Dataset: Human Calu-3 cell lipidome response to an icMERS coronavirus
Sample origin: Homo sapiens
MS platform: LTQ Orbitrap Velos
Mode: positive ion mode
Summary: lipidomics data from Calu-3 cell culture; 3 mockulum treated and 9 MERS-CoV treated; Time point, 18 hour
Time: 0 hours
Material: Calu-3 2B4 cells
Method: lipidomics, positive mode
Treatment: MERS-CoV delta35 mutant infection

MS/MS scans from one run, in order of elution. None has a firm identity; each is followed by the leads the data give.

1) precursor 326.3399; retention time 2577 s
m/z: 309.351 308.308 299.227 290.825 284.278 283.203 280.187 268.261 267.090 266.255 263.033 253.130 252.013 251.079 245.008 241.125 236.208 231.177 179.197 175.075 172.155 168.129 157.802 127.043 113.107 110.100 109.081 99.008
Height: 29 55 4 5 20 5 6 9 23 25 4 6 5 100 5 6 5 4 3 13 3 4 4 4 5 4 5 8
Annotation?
Fragments with one fitting formula: 113.107 C6H13N2+, 99.008 C4H3O3+.

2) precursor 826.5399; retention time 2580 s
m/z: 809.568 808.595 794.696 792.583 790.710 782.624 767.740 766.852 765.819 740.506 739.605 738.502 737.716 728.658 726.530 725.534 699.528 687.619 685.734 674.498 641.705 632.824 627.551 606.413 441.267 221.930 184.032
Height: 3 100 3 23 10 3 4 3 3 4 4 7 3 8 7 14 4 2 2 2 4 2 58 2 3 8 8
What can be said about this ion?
Tentative composition C41H81NO13P+. This ion alone may not settle the call.

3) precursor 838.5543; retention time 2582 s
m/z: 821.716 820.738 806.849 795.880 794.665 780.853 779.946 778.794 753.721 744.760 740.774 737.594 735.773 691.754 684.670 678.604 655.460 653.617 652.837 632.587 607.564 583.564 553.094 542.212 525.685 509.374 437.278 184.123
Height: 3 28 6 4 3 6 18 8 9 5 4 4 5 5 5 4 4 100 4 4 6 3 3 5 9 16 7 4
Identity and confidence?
Tentative composition C46H81NO10P+.

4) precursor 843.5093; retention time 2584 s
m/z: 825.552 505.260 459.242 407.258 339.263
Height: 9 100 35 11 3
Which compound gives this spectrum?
Tentative composition C46H77NaO10P+. A better scan would help confirm this.

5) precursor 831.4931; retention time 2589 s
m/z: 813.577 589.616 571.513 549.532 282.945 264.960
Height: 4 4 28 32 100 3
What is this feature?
Likely formula C41H77O13P ([M+Na]+, ion C41H77NaO13P+). A better scan would help confirm this. Confidence 0.92.

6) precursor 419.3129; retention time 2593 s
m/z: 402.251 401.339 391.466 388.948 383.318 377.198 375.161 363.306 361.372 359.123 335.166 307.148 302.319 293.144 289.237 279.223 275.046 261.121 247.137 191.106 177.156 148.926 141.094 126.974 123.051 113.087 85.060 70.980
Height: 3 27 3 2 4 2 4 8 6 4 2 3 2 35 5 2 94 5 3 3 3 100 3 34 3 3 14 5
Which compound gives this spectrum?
Ion formula C26H43O4+; adduct and structure open. A better scan would help confirm this. Much of the strong signal is not assigned to this ion.

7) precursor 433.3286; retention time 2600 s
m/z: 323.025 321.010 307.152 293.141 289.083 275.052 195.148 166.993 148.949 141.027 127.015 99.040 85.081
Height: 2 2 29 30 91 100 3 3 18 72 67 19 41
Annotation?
Tentative composition C27H45O4+. A better scan would help confirm this. Much of the strong signal is not assigned to this ion.

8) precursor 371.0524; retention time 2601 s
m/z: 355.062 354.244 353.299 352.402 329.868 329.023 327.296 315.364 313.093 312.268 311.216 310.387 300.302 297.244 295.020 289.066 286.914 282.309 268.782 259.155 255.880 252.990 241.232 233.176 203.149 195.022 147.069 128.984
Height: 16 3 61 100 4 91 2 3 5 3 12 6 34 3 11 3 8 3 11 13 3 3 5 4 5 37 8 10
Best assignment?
Likely metal adduct ion. A better scan would help confirm this. Confidence 0.76.

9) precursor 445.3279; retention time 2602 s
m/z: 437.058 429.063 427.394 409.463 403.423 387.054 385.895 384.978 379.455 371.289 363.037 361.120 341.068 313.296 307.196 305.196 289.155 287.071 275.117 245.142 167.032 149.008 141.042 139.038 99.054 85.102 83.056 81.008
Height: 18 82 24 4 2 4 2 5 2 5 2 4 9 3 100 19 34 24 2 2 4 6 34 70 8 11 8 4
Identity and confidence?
Tentative composition C28H45O4+. A better scan would help confirm this. Much of the strong signal is not assigned to this ion.

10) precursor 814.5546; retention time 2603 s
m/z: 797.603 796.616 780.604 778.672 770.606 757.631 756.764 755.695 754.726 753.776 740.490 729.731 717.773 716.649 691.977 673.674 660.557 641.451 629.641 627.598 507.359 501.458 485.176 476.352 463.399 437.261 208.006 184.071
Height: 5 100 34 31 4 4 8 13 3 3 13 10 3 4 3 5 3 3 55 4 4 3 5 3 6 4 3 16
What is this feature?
Tentative composition C44H81NO10P+. Much of the strong signal is not assigned to this ion.

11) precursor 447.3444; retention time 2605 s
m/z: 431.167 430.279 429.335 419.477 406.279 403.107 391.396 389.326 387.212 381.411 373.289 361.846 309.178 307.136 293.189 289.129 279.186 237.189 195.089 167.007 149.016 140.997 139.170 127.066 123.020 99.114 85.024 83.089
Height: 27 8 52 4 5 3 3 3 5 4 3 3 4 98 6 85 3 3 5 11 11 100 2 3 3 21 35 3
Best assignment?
Precursor loses H2O to 429.335. Tentative composition C28H47O4+. Much of the strong signal is not assigned to this ion.

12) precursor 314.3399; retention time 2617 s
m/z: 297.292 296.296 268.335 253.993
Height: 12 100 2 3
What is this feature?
Tentative composition C20H44NO+. A better scan would help confirm this.

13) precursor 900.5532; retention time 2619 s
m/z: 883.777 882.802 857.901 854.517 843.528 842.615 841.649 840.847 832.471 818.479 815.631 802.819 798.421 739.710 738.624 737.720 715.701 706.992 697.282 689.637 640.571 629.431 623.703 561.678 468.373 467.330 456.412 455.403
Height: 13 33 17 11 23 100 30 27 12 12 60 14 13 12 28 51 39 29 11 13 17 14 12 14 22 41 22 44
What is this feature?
Precursor loses C2H6O to 854.517. Tentative composition C47H83NO13P+. This ion alone may not settle the call.

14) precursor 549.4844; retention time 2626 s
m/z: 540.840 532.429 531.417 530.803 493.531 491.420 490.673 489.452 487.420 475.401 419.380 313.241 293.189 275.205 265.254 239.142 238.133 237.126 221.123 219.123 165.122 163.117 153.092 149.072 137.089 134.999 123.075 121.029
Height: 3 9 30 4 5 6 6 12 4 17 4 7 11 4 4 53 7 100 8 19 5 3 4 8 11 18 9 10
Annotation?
Ion formula C35H65O4+; adduct and structure open. A better scan would help confirm this.

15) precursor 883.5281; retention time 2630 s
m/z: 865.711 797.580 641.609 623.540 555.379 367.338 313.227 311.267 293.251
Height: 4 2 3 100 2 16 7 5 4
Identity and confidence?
Likely the lipid PI 38:6 (C47H79O13P, [M+H]+). A better scan would help confirm this. Confidence 0.90.
